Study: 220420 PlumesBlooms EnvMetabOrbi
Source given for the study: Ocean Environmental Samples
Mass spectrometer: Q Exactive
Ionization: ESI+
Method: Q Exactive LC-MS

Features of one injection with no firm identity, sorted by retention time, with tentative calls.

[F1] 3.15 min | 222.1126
108.0811	3	C7H10N+
109.0763	5
113.0599	2	C6H9O2+
148.1126	3	C10H14N+ loss of C2H2O3
162.0555	2	C9H8NO2+ loss of C3H8O
162.0921	4	C10H12NO+ loss of C2H4O2
173.0816	3
175.0635	5
176.0711	7	C10H10NO2+ loss of C2H6O
176.1065	6	C11H14NO+ loss of CH2O2
176.1435	5
178.0865	15	C10H12NO2+ loss of C2H4O
178.1234	3	C11H16NO+ loss of CO2
180.1031	3
190.0510	4
190.0863	6	C11H12NO2+ loss of CH4O
190.1236	3
194.0825	3
204.0654	8
204.1022	53	C12H14NO2+ loss of H2O
204.1377	12
222.1140	100	precursor
Annotation: Ion C12H16NO3+, likely [M+H]+ of C12H15NO3; structure open. Confidence 0.89.

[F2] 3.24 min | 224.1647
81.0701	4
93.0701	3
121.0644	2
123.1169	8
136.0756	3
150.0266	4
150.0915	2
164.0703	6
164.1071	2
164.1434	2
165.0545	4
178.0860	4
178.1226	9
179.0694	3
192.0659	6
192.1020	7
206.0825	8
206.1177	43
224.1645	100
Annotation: Tentative composition C13H22NO2+. The call may need more than this one scan.

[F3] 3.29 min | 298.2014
112.0774	5
152.1071	4	C9H14NO+
248.1648	3	C15H22NO2+ loss of CH6O2
280.1193	3
280.1909	67	C16H26NO3+ loss of H2O
298.2011	100	precursor
Annotation: Ion C16H28NO4+, likely [M+H]+ of C16H27NO4; structure open. Confidence 0.86.

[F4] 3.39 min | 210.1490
98.0600	5	C5H8NO+
100.0759	7	C5H10NO+
111.0436	2	C6H7O2+ loss of C6H13N
122.0598	2	C7H8NO+ loss of C5H12O
126.0548	3	C6H8NO2+ loss of C6H12
134.0603	8
136.0392	2
136.0759	6	C8H10NO+ loss of C4H10O
150.0545	4
150.0911	10	C9H12NO+ loss of C3H8O
150.1277	3	C10H16N+ loss of C2H4O2
164.0706	3
164.1069	7	C10H14NO+ loss of C2H6O
168.1020	9	C9H14NO2+ loss of C3H6
178.0492	5
178.0860	12
192.0652	3
192.1016	13
192.1373	8
193.0855	3
196.0599	5
210.1487	100	precursor
Annotation: Ion C12H20NO2+, likely [M+H]+ of C12H19NO2; structure open. Confidence 0.71.

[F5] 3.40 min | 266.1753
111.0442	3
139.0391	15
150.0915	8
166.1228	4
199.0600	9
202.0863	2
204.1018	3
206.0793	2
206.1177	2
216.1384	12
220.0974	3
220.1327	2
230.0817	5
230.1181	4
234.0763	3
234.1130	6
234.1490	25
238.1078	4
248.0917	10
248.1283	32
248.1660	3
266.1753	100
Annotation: Ion C15H24NO3+, likely [M+H]+ of C15H23NO3; structure open.

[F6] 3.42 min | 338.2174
113.0598	9	C6H9O2+
131.0704	34	C6H11O3+
140.1069	4	C8H14NO+
145.0861	100	C7H13O3+
149.0811	15	C6H13O4+
320.1095	6
320.1578	5
320.1920	5
321.1425	9
Annotation: Tentative composition C15H32NO7+. Confidence 0.57.

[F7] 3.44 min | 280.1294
100.0394	8	C4H6NO2+
107.0605	26	C6H7N2+
149.0711	22	C8H9N2O+
181.0973	100	C9H13N2O2+ loss of C4H5NO2
235.1079	4	C12H15N2O3+ loss of CH3NO
Annotation: Tentative composition C13H18N3O4+. Confidence 0.56.

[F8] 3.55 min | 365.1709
83.0493	3	C5H7O+
99.0439	4	C5H7O2+
111.0441	3	C6H7O2+
164.0706	3	C9H10NO2+
287.1002	6
287.1378	6
301.1153	3
305.1134	9	C15H17N2O5+ loss of C3H8O
305.1498	4	C16H21N2O4+ loss of C2H4O2
315.0976	4
315.1343	7	C17H19N2O4+ loss of CH6O2
319.1263	3
319.1654	5	C17H23N2O4+ loss of CH2O2
329.1093	3
329.1432	3
333.1075	8
333.1448	17	C17H21N2O5+ loss of CH4O
347.1222	14
347.1607	24	C18H23N2O5+ loss of H2O
348.1086	4
348.1519	7
365.1710	100	precursor
Annotation: Ion formula C18H25N2O6+; adduct and structure open. This scan alone may not settle the call. Confidence 0.96.

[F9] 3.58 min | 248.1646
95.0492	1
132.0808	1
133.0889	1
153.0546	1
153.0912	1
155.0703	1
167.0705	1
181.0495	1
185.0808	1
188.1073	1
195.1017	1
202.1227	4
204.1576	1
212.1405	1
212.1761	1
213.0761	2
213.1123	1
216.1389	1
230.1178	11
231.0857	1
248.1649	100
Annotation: Ion formula C15H22NO2+; adduct and structure open.

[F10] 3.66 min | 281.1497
98.0965	18	C6H12N+
105.0698	6	C8H9+
124.0756	8	C7H10NO+
147.0805	6	C10H11O+
175.0753	5	C11H11O2+
175.1116	6	C12H15O+
189.0910	6	C12H13O2+ loss of C2H8N2O2
192.1017	8	C11H14NO2+ loss of C3H7NO2
207.0773	24	C10H11N2O3+ loss of C4H10O
217.0863	6	C13H13O3+ loss of CH8N2O
218.1173	6	C13H16NO2+ loss of CH5NO2
221.0809	10	C12H13O4+ loss of C2H8N2
221.0933	7
235.1441	5	C13H19N2O2+ loss of CH2O2
236.1280	14	C13H18NO3+ loss of CH3NO
249.0802	9
249.0844	10
249.1238	27	C13H17N2O3+ loss of CH4O
263.1011	8
263.1389	21	C14H19N2O3+ loss of H2O
264.1229	18	C14H18NO4+ loss of NH3
281.1482	100	precursor
Annotation: Tentative composition C14H21N2O4+. Confidence 0.84.

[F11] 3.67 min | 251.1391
111.0441	7	C6H7O2+
120.0808	80	C8H10N+
121.0646	7	C8H9O+
148.0759	7	C9H10NO+
163.0750	10	C10H11O2+ loss of C3H8N2O
174.0553	7	C10H8NO2+ loss of C3H11NO
178.0866	23	C10H12NO2+ loss of C3H7NO
180.1020	100	C10H14NO2+ loss of C3H5NO
188.1070	9	C12H14NO+ loss of CH5NO2
191.0680	10
191.1204	12
202.0499	15
205.0981	9	C11H13N2O2+ loss of C2H6O
206.1174	15	C12H16NO2+ loss of CH3NO
209.1292	8	C11H17N2O2+ loss of C2H2O
219.1131	21	C12H15N2O2+ loss of CH4O
220.0601	6
233.0936	46
233.1308	13
234.0767	9
234.1125	15	C13H16NO3+ loss of NH3
251.1395	96	precursor
Annotation: [M+H]+ of C13H18N2O3; a weak lead is COC(=O)C(Cc1ccccc1)NC(=O)C(C)N or something close to it. Likely class: Carboxylic acids and derivatives. Confidence 0.57.
Structure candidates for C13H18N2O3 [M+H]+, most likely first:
  COC(=O)C(Cc1ccccc1)NC(=O)C(C)N (57%)
  something else (43%)

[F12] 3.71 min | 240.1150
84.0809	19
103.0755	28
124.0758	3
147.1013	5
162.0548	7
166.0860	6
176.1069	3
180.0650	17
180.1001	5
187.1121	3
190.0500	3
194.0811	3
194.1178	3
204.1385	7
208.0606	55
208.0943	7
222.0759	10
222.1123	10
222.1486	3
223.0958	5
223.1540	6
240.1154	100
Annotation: Losses from the precursor: HCl to 204.1385. Fragments with one fitting formula: 84.0809 C5H10N+.

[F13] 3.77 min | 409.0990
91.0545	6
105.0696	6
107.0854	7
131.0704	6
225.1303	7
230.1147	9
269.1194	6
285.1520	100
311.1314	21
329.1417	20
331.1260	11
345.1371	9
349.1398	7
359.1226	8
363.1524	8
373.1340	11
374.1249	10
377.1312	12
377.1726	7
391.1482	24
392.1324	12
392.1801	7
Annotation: Losses from the precursor: SO3 to 329.1417. Fragments with one fitting formula: 131.0704 C6H11O3+, 107.0854 C8H11+, 105.0696 C8H9+, 91.0545 C7H7+.

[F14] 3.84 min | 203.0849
97.0649	6	C6H9O+
111.0443	6	C6H7O2+ loss of C2H8N2S
111.0918	37	C6H11N2+ loss of C2H4O2S
125.0597	8	C7H9O2+ loss of CH6N2S
128.0708	4	C6H10NO2+ loss of C2H5NS
135.0439	4
143.0161	6	C6H7O2S+ loss of C2H8N2
143.0707	9
153.0554	4
158.0273	5	C6H8NO2S+ loss of C2H7N
165.0548	6
169.0974	63	C8H13N2O2+ loss of H2S
170.1052	100
203.0850	88	precursor
Annotation: Tentative composition C8H15N2O2S+. Confidence 0.72.

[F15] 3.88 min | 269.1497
101.0598	31	C5H9O2+
124.0758	100	C7H10NO+
135.0807	22	C9H11O+
138.0916	28	C8H12NO+
149.0962	23	C10H13O+
152.0708	100	C8H10NO2+
163.0758	29	C10H11O2+
177.0910	22	C11H13O2+ loss of C2H8N2O2
186.1130	36	C9H16NO3+ loss of C4H5NO
191.0700	30	C11H11O3+ loss of C2H10N2O
191.1068	26	C12H15O2+ loss of CH6N2O2
205.0856	27	C12H13O3+ loss of CH8N2O
205.1225	25
209.0791	28
223.0950	24
233.1165	37
234.1127	19	C13H16NO3+ loss of H2O + NH3
237.1257	20
251.0877	30
251.1425	51
252.1234	55	C13H18NO4+ loss of NH3
269.1521	42	precursor
Annotation: Tentative composition C13H21N2O4+. Confidence 0.72.
